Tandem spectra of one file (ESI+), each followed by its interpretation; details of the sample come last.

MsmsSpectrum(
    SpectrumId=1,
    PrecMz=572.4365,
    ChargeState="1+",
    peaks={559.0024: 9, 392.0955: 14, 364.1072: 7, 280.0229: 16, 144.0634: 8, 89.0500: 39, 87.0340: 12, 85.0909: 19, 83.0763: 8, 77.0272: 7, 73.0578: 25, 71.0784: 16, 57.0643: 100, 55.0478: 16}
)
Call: Ion formula probably C28H62NO10+. This scan alone may not settle the call. Much of the strong signal is not assigned to this ion. tR 2.3 min.

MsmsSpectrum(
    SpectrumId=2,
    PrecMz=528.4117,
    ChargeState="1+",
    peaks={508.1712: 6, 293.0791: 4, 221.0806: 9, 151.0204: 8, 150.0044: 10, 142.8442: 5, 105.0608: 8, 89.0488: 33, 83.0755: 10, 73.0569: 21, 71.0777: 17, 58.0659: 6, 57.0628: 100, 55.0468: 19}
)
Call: Ion formula probably C26H58NO9+. This scan alone may not settle the call. Much of the strong signal is not assigned to this ion. tR 2.3 min.

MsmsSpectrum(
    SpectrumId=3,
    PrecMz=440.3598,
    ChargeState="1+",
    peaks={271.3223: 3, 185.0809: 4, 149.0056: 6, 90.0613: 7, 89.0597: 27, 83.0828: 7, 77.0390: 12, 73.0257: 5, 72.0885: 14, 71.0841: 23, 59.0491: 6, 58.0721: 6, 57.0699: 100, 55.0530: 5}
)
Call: Ion C22H50NO7+, likely [M+NH4]+ of C22H46O7; structure open. Likely class: Organooxygen compounds. Estimated probability 0.81. tR 2.3 min.
Assigned peaks: 55.0530: C4H7+; 57.0699: C4H9+; 59.0491: C3H7O+; 71.0841: C5H11+; 77.0390: C6H5+; 89.0597: C4H9O2+; 185.0809: C9H13O4+
Ranked candidates for C22H46O7 [M+NH4]+: CCCCCCCCCCOCCOCCOCCOCCOCCOCCO: 0.50; other: 0.50

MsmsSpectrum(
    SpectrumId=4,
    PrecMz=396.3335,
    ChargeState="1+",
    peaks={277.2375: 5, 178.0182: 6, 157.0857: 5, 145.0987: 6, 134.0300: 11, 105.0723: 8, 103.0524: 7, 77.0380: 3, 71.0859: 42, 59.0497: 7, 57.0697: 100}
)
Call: Ion formula probably C20H46NO6+. Estimated probability 0.68. tR 2.3 min.
Assigned peaks: 57.0697: C4H9+; 59.0497: C3H7O+; 71.0859: C5H11+; 103.0524: C8H7+; 157.0857: C8H13O3+; 277.2375: C15H33O4+
Ranked candidates for C20H42O6 [M+NH4]+: 2-[2-[2-[2-(2-decoxyethoxy)ethoxy]ethoxy]ethoxy]ethanol, CCCCCCCCCCOCCOCCOCCOCCOCCO: 0.16; CCCCC(CC)CCCOCCOCCOCCOCCOCCO: 0.06; CCCCCCC(C)CCOCCOCCOCCOCCOCCO: 0.04; other: 0.74

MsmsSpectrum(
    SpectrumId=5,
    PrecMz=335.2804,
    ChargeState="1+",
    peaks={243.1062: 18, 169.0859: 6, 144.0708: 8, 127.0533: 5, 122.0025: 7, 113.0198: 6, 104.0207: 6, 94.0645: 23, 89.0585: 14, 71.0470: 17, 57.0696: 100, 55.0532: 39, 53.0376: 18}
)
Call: Ion formula probably C18H39O5+. Estimated probability 0.60. tR 2.4 min.
Assigned peaks: 53.0376: C4H5+; 55.0532: C4H7+; 57.0696: C4H9+

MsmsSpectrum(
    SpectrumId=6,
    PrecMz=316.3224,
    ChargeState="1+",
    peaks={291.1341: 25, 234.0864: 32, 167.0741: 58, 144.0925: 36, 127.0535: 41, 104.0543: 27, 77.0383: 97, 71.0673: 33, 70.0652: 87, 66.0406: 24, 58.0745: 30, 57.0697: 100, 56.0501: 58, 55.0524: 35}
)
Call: Ion formula probably C19H42NO2+. This scan alone may not settle the call. tR 2.4 min.

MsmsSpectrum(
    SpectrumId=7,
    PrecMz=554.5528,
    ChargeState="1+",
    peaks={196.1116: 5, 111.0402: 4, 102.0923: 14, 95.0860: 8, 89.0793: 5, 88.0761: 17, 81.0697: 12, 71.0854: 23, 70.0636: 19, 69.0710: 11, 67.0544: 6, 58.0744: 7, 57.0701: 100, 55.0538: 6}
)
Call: Ion C35H72NO3+, likely [M+NH4]+ of C35H68O3; structure open. Estimated probability 0.82. tR 2.4 min.
Assigned peaks: 55.0538: C4H7+; 57.0701: C4H9+; 67.0544: C5H7+; 69.0710: C5H9+; 71.0854: C5H11+; 81.0697: C6H9+; 95.0860: C7H11+

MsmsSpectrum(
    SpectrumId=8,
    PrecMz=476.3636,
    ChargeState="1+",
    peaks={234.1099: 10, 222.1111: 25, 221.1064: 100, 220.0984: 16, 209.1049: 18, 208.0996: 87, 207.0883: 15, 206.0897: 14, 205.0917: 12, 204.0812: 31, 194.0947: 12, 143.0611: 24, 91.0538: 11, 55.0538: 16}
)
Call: Fragments with one fitting formula: 55.0538 C4H7+. No confident formula. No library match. tR 2.4 min.

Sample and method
Species: Antarctic bacteria
Acquired on: Agilent QTOF
Medium: ISP4
Study: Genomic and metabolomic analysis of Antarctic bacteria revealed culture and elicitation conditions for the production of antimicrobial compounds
